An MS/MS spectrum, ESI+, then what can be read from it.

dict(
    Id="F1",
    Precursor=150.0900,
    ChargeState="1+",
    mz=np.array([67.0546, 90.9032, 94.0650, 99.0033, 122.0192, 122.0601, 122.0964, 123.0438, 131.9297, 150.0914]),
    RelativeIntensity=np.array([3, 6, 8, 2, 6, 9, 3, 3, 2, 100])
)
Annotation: Likely formula C9H11NO ([M+H]+, ion C9H12NO+). tR 25 s.
Fragment ions: 150.0914 = precursor; 122.0964 = C8H12N+; 122.0601 = C7H8NO+; 94.0650 = C6H8N+; 67.0546 = C5H7+

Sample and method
Organism: Homo sapiens
MS platform: Q Exactive
Run details: material: saliva; extract: 80% methanol; time: 12:00 h
Dataset: SEED - Saliva Dataset
Tags: saliva, human, SEED
Accession: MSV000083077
